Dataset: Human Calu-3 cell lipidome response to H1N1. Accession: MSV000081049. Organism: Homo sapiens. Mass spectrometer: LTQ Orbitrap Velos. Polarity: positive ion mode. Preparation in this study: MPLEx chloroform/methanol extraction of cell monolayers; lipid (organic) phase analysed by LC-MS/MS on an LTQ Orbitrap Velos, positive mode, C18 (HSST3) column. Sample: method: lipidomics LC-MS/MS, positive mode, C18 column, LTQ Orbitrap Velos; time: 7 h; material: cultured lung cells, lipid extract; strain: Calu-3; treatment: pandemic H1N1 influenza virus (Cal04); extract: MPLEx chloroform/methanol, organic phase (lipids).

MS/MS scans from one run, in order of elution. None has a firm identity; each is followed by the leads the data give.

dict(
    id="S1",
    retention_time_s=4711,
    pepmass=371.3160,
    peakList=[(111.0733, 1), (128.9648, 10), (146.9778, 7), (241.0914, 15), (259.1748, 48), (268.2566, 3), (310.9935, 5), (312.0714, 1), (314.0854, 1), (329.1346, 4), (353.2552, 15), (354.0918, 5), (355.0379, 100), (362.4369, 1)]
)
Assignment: Composition C22H43O4+; not identified further. This scan alone may not settle the call. Much of the strong signal is not assigned to this ion.

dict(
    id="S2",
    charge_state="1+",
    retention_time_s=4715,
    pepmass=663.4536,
    peakList=[(439.2026, 15, "C26H32O4P+"), (495.2650, 100, "C30H40O4P+"), (551.3275, 68, "C34H48O4P+"), (607.3898, 17, "C38H56O4P+ loss of C4H8"), (663.4505, 2, "C42H64O4P+ (precursor)")]
)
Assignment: Likely Tris(2,4-di-tert-butylphenyl)phosphate, CC(C)(C)c1ccc(OP(=O)(Oc2ccc(C(C)(C)C)cc2C(C)(C)C)Oc2ccc(C(C)(C)C)cc2C(C)(C)C)c(C(C)(C)C)c1 (C42H63O4P, [M+H]+). Class: Organic phosphoric acids and derivatives. Estimated probability 0.80.
Ranked candidates for C42H63O4P [M+H]+: Tris(2,4-di-tert-butylphenyl)phosphate, CC(C)(C)c1ccc(OP(=O)(Oc2ccc(C(C)(C)C)cc2C(C)(C)C)Oc2ccc(C(C)(C)C)cc2C(C)(C)C)c(C(C)(C)C)c1, p=80%; tris(3,5-ditert-butylphenyl) phosphate, CC(C)(C)c1cc(OP(=O)(Oc2cc(C(C)(C)C)cc(C(C)(C)C)c2)Oc2cc(C(C)(C)C)cc(C(C)(C)C)c2)cc(C(C)(C)C)c1, p=4%; not listed, p=16%

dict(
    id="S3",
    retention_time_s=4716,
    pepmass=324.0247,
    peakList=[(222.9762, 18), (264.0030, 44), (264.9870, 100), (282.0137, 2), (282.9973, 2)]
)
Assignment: Neutral losses: C2H4O2 to 264.0030. Ranked ion formulas (unconfirmed): C11H12NNaO7P+ (score 0.20, explains 100%).

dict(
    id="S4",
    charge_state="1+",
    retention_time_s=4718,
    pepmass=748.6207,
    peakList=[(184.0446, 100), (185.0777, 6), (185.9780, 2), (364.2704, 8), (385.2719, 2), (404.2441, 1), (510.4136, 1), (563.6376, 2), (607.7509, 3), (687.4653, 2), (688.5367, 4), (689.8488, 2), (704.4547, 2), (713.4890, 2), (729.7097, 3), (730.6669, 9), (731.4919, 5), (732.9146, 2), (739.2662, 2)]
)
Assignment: Best ion formula, uncertain: C42H87NO7P+.

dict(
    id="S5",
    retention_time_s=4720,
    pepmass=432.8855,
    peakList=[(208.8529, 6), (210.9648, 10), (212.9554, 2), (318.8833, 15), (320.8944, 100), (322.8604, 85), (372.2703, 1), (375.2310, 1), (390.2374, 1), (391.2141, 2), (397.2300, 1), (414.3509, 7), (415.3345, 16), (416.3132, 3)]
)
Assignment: Likely inorganic or metal-containing ion. This scan alone may not settle the call. Estimated probability 0.78.

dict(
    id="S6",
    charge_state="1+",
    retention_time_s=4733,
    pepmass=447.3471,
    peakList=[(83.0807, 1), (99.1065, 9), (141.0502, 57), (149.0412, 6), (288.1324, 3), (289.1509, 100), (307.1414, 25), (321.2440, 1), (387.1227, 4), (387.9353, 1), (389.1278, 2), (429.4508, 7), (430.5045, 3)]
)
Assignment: Best ion formula, uncertain: C28H47O4+. This scan alone may not settle the call. Much of the strong signal is not assigned to this ion.

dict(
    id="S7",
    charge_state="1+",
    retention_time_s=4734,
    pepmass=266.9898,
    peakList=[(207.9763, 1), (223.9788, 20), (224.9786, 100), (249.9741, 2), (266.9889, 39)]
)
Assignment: Likely inorganic or metal-containing ion. Estimated probability 0.80.

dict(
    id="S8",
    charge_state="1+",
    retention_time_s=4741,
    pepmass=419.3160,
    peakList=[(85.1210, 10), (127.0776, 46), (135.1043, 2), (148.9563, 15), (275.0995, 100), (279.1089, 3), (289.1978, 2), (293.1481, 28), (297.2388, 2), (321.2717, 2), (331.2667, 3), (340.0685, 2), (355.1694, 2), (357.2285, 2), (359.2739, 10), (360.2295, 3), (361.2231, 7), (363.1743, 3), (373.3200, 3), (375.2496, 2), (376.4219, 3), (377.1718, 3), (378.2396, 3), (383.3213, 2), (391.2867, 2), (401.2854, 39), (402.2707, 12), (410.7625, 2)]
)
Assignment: Best ion formula, uncertain: C26H43O4+. This scan alone may not settle the call. Much of the strong signal is not assigned to this ion.

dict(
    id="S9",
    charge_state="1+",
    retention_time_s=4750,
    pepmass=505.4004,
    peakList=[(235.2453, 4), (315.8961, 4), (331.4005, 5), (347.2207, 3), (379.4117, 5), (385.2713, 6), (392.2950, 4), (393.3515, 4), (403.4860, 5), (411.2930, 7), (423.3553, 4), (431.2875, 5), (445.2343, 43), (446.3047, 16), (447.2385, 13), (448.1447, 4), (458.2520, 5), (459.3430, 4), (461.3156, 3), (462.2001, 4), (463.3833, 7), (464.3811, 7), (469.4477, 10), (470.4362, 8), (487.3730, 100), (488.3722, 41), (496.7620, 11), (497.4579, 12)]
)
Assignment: Best ion formula, uncertain: C30H53N2O4+.

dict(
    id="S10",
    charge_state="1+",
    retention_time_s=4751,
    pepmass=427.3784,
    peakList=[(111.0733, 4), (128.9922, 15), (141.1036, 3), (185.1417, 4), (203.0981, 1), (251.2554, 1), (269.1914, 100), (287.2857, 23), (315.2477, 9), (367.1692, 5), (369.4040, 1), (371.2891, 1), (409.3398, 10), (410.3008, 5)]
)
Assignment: Composition C26H51O4+; not identified further. This scan alone may not settle the call. Much of the strong signal is not assigned to this ion.

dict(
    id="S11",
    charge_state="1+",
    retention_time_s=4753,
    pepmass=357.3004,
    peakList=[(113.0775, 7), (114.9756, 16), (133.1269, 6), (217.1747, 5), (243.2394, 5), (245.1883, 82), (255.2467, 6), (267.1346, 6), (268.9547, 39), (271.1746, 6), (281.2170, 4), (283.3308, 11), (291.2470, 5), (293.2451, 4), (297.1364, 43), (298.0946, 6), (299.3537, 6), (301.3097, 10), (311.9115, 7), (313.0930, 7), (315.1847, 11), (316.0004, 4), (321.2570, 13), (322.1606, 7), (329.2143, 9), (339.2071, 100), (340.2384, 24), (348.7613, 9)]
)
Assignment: Best ion formula, uncertain: C21H41O4+. This scan alone may not settle the call. Much of the strong signal is not assigned to this ion.

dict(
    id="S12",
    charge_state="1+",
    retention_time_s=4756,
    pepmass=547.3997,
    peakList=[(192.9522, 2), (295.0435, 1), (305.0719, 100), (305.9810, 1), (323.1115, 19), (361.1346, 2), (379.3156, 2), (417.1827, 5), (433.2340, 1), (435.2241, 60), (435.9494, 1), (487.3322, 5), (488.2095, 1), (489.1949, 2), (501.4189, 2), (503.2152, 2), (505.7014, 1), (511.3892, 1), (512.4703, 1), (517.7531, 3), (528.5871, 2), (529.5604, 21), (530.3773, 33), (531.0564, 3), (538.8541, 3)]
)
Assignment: Composition C33H55O6+; not identified further. This scan alone may not settle the call. Much of the strong signal is not assigned to this ion.

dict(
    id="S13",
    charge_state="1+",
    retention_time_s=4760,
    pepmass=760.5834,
    peakList=[(183.9922, 100, "C7H5O4P+•"), (185.0890, 1), (265.2540, 2), (281.1109, 6), (282.0826, 3), (283.0152, 7), (429.0905, 3), (430.1698, 2), (431.1094, 4), (503.2489, 3), (504.1736, 5), (505.1267, 9), (547.3522, 13), (575.5801, 2), (606.7333, 1), (619.7272, 6), (673.0717, 1), (687.6757, 1), (700.3267, 6), (701.2963, 2), (702.4615, 3), (716.4141, 2), (717.4304, 1), (724.7786, 2), (741.7749, 1), (742.6725, 18), (743.6129, 15), (752.0962, 2)]
)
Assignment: Best ion formula, uncertain: C42H83NO8P+. Class: Glycerophospholipids. Estimated probability 0.77.

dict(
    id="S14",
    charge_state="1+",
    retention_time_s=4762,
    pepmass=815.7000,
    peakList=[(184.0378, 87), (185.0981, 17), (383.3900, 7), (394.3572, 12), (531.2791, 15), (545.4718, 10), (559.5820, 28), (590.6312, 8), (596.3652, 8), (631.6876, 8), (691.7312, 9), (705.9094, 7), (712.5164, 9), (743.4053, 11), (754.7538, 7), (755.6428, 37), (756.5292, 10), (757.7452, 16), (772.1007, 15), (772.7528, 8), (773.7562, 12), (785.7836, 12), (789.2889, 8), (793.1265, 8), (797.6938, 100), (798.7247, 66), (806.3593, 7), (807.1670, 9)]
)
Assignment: Best ion formula, uncertain: C47H96N2O6P+.

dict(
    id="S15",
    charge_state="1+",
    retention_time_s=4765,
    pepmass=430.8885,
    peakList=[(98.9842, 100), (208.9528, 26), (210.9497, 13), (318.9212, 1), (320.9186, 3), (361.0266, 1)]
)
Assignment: Likely inorganic or metal-containing ion. Estimated probability 0.80.
